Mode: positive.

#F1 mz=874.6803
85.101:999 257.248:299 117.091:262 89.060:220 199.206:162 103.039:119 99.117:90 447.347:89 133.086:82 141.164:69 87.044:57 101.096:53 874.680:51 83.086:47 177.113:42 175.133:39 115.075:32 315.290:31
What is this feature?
Tentative composition C45H96NO14+. A better scan would help confirm this. Estimated probability 0.70. Retention time: 366 s.
Assigned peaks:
- 83.086: C6H11+
- 85.101: C6H13+
- 87.044: C4H7O2+
- 89.060: C4H9O2+
- 99.117: C7H15+
- 101.096: C6H13O+
- 103.039: C4H7O3+
- 117.091: C6H13O2+
- 133.086: C6H13O3+
- 141.164: C10H21+
- 177.113: C8H17O4+
- 199.206: C13H27O+
- 257.248: C16H33O2+
- 447.347: C28H47O4+
- 874.680: precursor

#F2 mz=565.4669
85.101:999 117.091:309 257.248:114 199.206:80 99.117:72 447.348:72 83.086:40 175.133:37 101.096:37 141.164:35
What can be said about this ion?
Tentative composition C31H65O8+. Estimated probability 0.60. Retention time: 359 s.
Assigned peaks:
- 85.101: C6H13+
- 99.117: C7H15+
- 117.091: C6H13O2+
- 199.206: C13H27O+
- 257.248: C16H33O2+
Ranked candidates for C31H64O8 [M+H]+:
- 0.13 CCCCCCCCOCCCOCCCOCCCOCCCOCCOCC(O)COCC(C)(C)CC
- 0.04 CCCCCCCCCCCCCCOCC(C)OCC(C)OCC(C)OCCOCCOCCOCCO
- 0.03 CCCCCCCCCCCCCOCC(C)OCC(C)OCC(C)OCC(C)OCCOCCOCCO
- 0.03 CCCCCCCCCCCCOCC(C)OCC(C)OCC(C)OCC(C)OCC(C)OCCOCCO
- 0.77 other

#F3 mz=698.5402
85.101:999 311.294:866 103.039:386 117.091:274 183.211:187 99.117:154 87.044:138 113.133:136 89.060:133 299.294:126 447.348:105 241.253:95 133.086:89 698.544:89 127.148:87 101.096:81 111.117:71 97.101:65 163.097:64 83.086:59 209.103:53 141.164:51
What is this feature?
Ion C36H76NO11+, likely [M+NH4]+ of C36H72O11; structure open. A better scan would help confirm this. Estimated probability 0.76. Retention time: 358 s.
Assigned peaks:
- 83.086: C6H11+
- 85.101: C6H13+
- 87.044: C4H7O2+
- 89.060: C4H9O2+
- 97.101: C7H13+
- 99.117: C7H15+
- 101.096: C6H13O+
- 103.039: C4H7O3+
- 111.117: C8H15+
- 113.133: C8H17+
- 117.091: C6H13O2+
- 127.148: C9H19+
- 133.086: C6H13O3+
- 141.164: C10H21+
- 163.097: C7H15O4+
- 183.211: C13H27+
- 209.103: C8H17O6+
- 241.253: C16H33O+
- 299.294: C19H39O2+
- 311.294: C20H39O2+
- 698.544: precursor
Ranked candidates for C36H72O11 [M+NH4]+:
- 0.35 CCCCCCCCCCCCCCCCCCOCCOCCOCCOCCOCCOCCOCCOCCOCC(=O)O
- 0.65 other

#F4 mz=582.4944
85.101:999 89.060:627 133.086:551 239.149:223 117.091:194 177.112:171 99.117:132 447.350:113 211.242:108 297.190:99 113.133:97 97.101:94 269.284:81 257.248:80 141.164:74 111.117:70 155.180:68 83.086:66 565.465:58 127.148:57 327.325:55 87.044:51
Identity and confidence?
Tentatively CCCCCCCCCCCCCCOCC(C)OCC(C)OCC(C)OCCOCCOCCOCCO or a related isomer (C31H64O8, [M+NH4]+). Likely class: Organooxygen compounds. Estimated probability 0.51. Retention time: 366 s.
Assigned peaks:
- 83.086: C6H11+
- 85.101: C6H13+
- 87.044: C4H7O2+
- 97.101: C7H13+
- 99.117: C7H15+
- 111.117: C8H15+
- 113.133: C8H17+
- 117.091: C6H13O2+
- 127.148: C9H19+
- 141.164: C10H21+
- 155.180: C11H23+
- 211.242: C15H31+
- 239.149: C10H23O6+
- 257.248: C16H33O2+
- 269.284: C18H37O+
- 297.190: C13H29O7+
- 565.465: C31H65O8+ (NH3 lost)
Ranked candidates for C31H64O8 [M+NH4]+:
- 0.36 CCCCCCCCCCCCCCOCC(C)OCC(C)OCC(C)OCCOCCOCCOCCO
- 0.03 CCCCCCCCCCCCCCCCCOCCOCCOCCOCCOCCOCCOCCO
- 0.61 other

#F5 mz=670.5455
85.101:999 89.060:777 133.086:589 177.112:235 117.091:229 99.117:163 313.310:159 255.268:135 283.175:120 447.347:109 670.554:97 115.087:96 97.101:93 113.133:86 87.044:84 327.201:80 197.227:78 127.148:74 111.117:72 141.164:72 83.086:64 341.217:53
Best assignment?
Ion C35H76NO10+, likely [M+NH4]+ of C35H72O10; structure open. Likely class: Organooxygen compounds. Estimated probability 0.83. Retention time: 364 s.
Assigned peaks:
- 83.086: C6H11+
- 85.101: C6H13+
- 87.044: C4H7O2+
- 97.101: C7H13+
- 99.117: C7H15+
- 111.117: C8H15+
- 113.133: C8H17+
- 117.091: C6H13O2+
- 127.148: C9H19+
- 141.164: C10H21+
- 197.227: C14H29+
- 255.268: C17H35O+
- 283.175: C12H27O7+
- 313.310: C20H41O2+
- 327.201: C14H31O8+
- 341.217: C15H33O8+
- 670.554: precursor
Ranked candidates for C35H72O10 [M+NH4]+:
- 0.43 CCCCCCCCCCCCCCOCC(C)OCC(C)OCC(C)OCCOCCOCCOCCOCCOCCO
- 0.05 CCCCCCCCCCCCCOCC(C)OCC(C)OCC(C)OCC(C)OCCOCCOCCOCCOCCO
- 0.52 other

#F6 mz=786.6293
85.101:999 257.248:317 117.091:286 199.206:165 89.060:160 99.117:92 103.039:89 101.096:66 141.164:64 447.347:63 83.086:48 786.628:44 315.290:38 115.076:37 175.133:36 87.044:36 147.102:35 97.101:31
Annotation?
Ion C41H88NO12+, likely [M+NH4]+ of C41H84O12; structure open. Likely class: Organooxygen compounds. A better scan would help confirm this. Estimated probability 0.80. Retention time: 368 s.
Assigned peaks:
- 83.086: C6H11+
- 85.101: C6H13+
- 99.117: C7H15+
- 101.096: C6H13O+
- 103.039: C4H7O3+
- 117.091: C6H13O2+
- 141.164: C10H21+
- 199.206: C13H27O+
- 257.248: C16H33O2+
- 786.628: precursor

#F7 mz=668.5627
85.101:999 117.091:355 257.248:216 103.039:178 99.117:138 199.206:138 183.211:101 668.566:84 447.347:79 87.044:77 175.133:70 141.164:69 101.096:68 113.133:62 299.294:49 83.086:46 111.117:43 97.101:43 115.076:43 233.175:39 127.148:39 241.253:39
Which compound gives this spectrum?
Tentatively CCCCCCCCCCCCCCCOCC(C)OCC(C)OCC(C)OCC(C)OCC(C)OCCOCCOCCO or a related isomer (C36H74O9, [M+NH4]+). Likely class: Organooxygen compounds. Estimated probability 0.50. Retention time: 366 s.
Assigned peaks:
- 83.086: C6H11+
- 85.101: C6H13+
- 87.044: C4H7O2+
- 97.101: C7H13+
- 99.117: C7H15+
- 101.096: C6H13O+
- 103.039: C4H7O3+
- 111.117: C8H15+
- 113.133: C8H17+
- 115.076: C6H11O2+
- 117.091: C6H13O2+
- 141.164: C10H21+
- 175.133: C9H19O3+
- 183.211: C13H27+
- 199.206: C13H27O+
- 257.248: C16H33O2+
- 299.294: C19H39O2+
- 668.566: precursor
Ranked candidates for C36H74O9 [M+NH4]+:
- 0.05 CCCCCCCCCCCCCCCOCC(C)OCC(C)OCC(C)OCC(C)OCC(C)OCCOCCOCCO
- 0.04 CCCCCCCCCCCCCCOCC(C)OCC(C)OCC(C)OCC(C)OCC(C)OCC(C)OCCOCCO
- 0.03 CCCCCCCCCCCCCOCC(C)OCC(C)OCC(C)OCC(C)OCC(C)OCC(C)OCCOCCOC (in silico)
- 0.88 other

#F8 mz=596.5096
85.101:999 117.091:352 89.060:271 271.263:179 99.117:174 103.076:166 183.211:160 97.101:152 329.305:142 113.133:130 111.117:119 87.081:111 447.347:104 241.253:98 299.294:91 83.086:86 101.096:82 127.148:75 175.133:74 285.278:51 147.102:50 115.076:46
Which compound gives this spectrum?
Tentatively CCCCCCCCCCCCCCCOCC(C)OCC(C)OCC(C)OCCOCCOCCOCCO or a related isomer (C32H66O8, [M+NH4]+). Likely class: Organooxygen compounds. Estimated probability 0.51. Retention time: 366 s.
Assigned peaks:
- 83.086: C6H11+
- 85.101: C6H13+
- 87.081: C5H11O+
- 97.101: C7H13+
- 99.117: C7H15+
- 101.096: C6H13O+
- 103.076: C5H11O2+
- 111.117: C8H15+
- 113.133: C8H17+
- 115.076: C6H11O2+
- 117.091: C6H13O2+
- 127.148: C9H19+
- 147.102: C7H15O3+
- 175.133: C9H19O3+
- 183.211: C13H27+
- 241.253: C16H33O+
- 271.263: C17H35O2+
- 285.278: C18H37O2+
- 299.294: C19H39O2+

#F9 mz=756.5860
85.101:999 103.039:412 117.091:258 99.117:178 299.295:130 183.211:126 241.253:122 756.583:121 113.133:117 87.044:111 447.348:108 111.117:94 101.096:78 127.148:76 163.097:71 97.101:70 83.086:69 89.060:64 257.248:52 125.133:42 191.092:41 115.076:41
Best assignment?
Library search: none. Ranked ion formulas (unconfirmed): C43H83NO7P+ 0.18. Low-mass fragments fit 127.148 C9H19+, 113.133 C8H17+, 111.117 C8H15+, 103.039 C4H7O3+, 99.117 C7H15+, 97.101 C7H13+, 89.060 C4H9O2+, 87.044 C4H7O2+, 85.101 C6H13+, 83.086 C6H11+. Retention time: 363 s.

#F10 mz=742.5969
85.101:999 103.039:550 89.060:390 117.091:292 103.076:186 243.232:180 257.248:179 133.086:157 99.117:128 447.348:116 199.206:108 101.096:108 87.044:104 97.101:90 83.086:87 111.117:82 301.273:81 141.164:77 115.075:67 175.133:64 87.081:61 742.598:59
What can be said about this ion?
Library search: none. No formula scored well. Low-mass fragments fit 141.164 C10H21+, 111.117 C8H15+, 103.039 C4H7O3+, 99.117 C7H15+, 97.101 C7H13+, 89.060 C4H9O2+, 87.044 C4H7O2+, 85.101 C6H13+, 83.086 C6H11+. Retention time: 368 s.

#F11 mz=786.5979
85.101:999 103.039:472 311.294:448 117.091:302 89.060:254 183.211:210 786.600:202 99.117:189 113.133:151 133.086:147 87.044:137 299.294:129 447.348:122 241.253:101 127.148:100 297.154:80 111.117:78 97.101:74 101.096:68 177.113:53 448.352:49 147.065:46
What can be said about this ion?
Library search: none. No formula scored well. Low-mass fragments fit 127.148 C9H19+, 113.133 C8H17+, 111.117 C8H15+, 103.039 C4H7O3+, 99.117 C7H15+, 97.101 C7H13+, 89.060 C4H9O2+, 87.044 C4H7O2+, 85.101 C6H13+. Retention time: 359 s.

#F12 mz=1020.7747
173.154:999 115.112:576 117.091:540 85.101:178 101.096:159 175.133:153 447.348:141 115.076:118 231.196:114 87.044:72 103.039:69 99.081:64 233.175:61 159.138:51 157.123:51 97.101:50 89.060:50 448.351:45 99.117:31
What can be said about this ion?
Tentative composition C52H110NO17+. Estimated probability 0.64. Retention time: 362 s.
Assigned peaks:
- 85.101: C6H13+
- 87.044: C4H7O2+
- 89.060: C4H9O2+
- 97.101: C7H13+
- 99.081: C6H11O+
- 101.096: C6H13O+
- 103.039: C4H7O3+
- 115.076: C6H11O2+
- 115.112: C7H15O+
- 117.091: C6H13O2+
- 157.123: C9H17O2+
- 159.138: C9H19O2+
- 173.154: C10H21O2+
- 175.133: C9H19O3+
- 231.196: C13H27O3+
- 233.175: C12H25O4+
- 447.348: C28H47O4+
Ranked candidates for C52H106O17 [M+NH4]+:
- 0.48 CCCCOCC(C)OCC(C)OCC(C)OCC(C)OCC(C)OCC(C)OCC(C)OCC(C)OCC(C)OCC(C)OCC(C)OCC(C)OCC(C)OCC(C)OCC(C)OCC(C)O
- 0.52 other

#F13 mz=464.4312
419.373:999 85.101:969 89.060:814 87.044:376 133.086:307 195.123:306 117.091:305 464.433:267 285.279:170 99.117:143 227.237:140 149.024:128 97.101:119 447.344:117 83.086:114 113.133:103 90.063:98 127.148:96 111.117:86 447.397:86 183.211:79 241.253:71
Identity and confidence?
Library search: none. No formula scored well. Mass differences fit C2H7N to 419.373. Low-mass fragments fit 127.148 C9H19+, 113.133 C8H17+, 111.117 C8H15+, 99.117 C7H15+, 97.101 C7H13+, 89.060 C4H9O2+, 87.044 C4H7O2+, 85.101 C6H13+, 83.086 C6H11+. Retention time: 358 s.

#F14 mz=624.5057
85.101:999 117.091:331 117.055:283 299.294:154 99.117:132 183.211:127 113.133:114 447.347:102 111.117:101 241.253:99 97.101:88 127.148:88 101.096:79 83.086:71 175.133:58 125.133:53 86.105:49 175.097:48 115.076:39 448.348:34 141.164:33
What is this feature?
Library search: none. No formula scored well. Low-mass fragments fit 127.148 C9H19+, 125.133 C9H17+, 117.055 C5H9O3+, 113.133 C8H17+, 111.117 C8H15+, 99.117 C7H15+, 97.101 C7H13+, 85.101 C6H13+, 83.086 C6H11+. Retention time: 365 s.

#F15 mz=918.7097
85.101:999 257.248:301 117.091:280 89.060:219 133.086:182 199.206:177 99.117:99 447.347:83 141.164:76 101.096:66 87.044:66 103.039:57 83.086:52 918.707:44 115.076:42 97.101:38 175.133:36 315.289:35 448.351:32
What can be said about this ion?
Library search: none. No formula scored well. Low-mass fragments fit 141.164 C10H21+, 103.039 C4H7O3+, 99.117 C7H15+, 89.060 C4H9O2+, 87.044 C4H7O2+, 85.101 C6H13+, 83.086 C6H11+. Retention time: 367 s.

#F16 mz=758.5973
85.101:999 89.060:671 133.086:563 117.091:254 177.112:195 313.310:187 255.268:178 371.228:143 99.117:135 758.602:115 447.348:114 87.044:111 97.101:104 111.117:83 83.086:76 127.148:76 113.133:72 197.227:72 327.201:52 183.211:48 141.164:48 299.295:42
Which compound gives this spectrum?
Ion C39H84NO12+, likely [M+NH4]+ of C39H80O12; structure open. A better scan would help confirm this. Estimated probability 0.71. Retention time: 361 s.
Assigned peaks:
- 83.086: C6H11+
- 85.101: C6H13+
- 87.044: C4H7O2+
- 89.060: C4H9O2+
- 97.101: C7H13+
- 99.117: C7H15+
- 111.117: C8H15+
- 113.133: C8H17+
- 117.091: C6H13O2+
- 127.148: C9H19+
- 133.086: C6H13O3+
- 141.164: C10H21+
- 177.112: C8H17O4+
- 183.211: C13H27+
- 197.227: C14H29+
- 255.268: C17H35O+
- 299.295: C19H39O2+
- 313.310: C20H41O2+
- 327.201: C14H31O8+
- 371.228: C16H35O9+
- 758.602: precursor

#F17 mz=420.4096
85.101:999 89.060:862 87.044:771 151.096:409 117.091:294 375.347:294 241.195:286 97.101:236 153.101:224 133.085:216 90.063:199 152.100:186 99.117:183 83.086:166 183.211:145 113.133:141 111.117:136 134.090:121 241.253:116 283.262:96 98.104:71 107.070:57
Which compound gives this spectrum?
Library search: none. No formula scored well. Low-mass fragments fit 113.133 C8H17+, 111.117 C8H15+, 107.070 C4H11O3+, 99.117 C7H15+, 97.101 C7H13+, 89.060 C4H9O2+, 87.044 C4H7O2+, 85.101 C6H13+, 83.086 C6H11+. Retention time: 360 s.

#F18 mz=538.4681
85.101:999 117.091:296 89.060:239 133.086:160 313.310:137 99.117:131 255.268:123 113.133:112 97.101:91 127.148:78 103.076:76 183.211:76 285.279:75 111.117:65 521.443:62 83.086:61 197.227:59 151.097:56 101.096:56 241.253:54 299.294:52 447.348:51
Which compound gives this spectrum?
Ion C29H64NO7+, likely [M+NH4]+ of C29H60O7; structure open. Likely class: Organooxygen compounds. Estimated probability 0.80. Retention time: 363 s.
Assigned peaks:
- 83.086: C6H11+
- 85.101: C6H13+
- 97.101: C7H13+
- 99.117: C7H15+
- 101.096: C6H13O+
- 103.076: C5H11O2+
- 111.117: C8H15+
- 113.133: C8H17+
- 117.091: C6H13O2+
- 127.148: C9H19+
- 151.097: C6H15O4+
- 183.211: C13H27+
- 197.227: C14H29+
- 241.253: C16H33O+
- 255.268: C17H35O+
- 285.279: C18H37O2+
- 521.443: C29H61O7+ (NH3 lost)
Ranked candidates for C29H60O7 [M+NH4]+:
- 0.30 CCCCCCCCCCCCCCOCC(C)OCC(C)OCC(C)OCCOCCOCCO
- 0.04 CCCCCCCCCCCCCCCOCC(C)OCC(C)OCCOCCOCCOCCO
- 0.66 other

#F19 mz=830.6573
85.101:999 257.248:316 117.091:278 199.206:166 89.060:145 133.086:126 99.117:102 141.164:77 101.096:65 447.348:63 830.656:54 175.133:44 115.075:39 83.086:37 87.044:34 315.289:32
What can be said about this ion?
Ion C43H92NO13+, likely [M+NH4]+ of C43H88O13; structure open. Likely class: Organooxygen compounds. A better scan would help confirm this. Estimated probability 0.86. Retention time: 368 s.
Assigned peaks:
- 85.101: C6H13+
- 89.060: C4H9O2+
- 99.117: C7H15+
- 101.096: C6H13O+
- 117.091: C6H13O2+
- 133.086: C6H13O3+
- 141.164: C10H21+
- 175.133: C9H19O3+
- 199.206: C13H27O+
- 257.248: C16H33O2+
- 447.348: C28H47O4+
- 830.656: precursor

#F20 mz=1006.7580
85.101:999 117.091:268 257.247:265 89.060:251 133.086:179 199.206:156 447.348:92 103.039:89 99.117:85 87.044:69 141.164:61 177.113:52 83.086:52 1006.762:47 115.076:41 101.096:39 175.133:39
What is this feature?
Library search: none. No formula scored well. Low-mass fragments fit 141.164 C10H21+, 103.039 C4H7O3+, 99.117 C7H15+, 89.060 C4H9O2+, 87.044 C4H7O2+, 85.101 C6H13+, 83.086 C6H11+. Retention time: 365 s.

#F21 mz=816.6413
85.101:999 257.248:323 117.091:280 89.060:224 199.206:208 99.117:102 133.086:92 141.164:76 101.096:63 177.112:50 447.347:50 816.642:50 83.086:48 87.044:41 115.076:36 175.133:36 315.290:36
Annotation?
Tentative composition C42H90NO13+. Estimated probability 0.58. Retention time: 361 s.
Assigned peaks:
- 83.086: C6H11+
- 85.101: C6H13+
- 87.044: C4H7O2+
- 89.060: C4H9O2+
- 99.117: C7H15+
- 101.096: C6H13O+
- 117.091: C6H13O2+
- 133.086: C6H13O3+
- 141.164: C10H21+
- 177.112: C8H17O4+
- 199.206: C13H27O+
- 257.248: C16H33O2+
- 447.347: C28H47O4+
- 816.642: precursor
Ranked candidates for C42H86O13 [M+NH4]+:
- 0.15 CCCCCCCCCCOCC(C)OCC(C)OCC(C)OCC(C)OCC(C)OCC(C)OCC(C)OCC(C)OCCOCCOCCOCCO (in silico)
- 0.85 other

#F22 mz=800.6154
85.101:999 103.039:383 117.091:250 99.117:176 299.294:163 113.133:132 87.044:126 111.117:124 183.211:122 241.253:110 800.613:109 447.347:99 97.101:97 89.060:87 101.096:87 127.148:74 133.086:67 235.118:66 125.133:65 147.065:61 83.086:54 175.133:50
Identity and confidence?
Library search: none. No formula scored well. Low-mass fragments fit 127.148 C9H19+, 125.133 C9H17+, 113.133 C8H17+, 111.117 C8H15+, 103.039 C4H7O3+, 99.117 C7H15+, 97.101 C7H13+, 89.060 C4H9O2+, 87.044 C4H7O2+, 85.101 C6H13+, 83.086 C6H11+. Retention time: 362 s.

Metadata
Organism: Amycolatopsis
Instrument: Q-Exactive
Study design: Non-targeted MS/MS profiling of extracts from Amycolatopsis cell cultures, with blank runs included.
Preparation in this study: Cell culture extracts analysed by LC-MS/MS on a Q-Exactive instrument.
Method: Q-Exactive LC-MS/MS
Material: cell culture extract
Data set: Amycolatopsis Extracts
Repository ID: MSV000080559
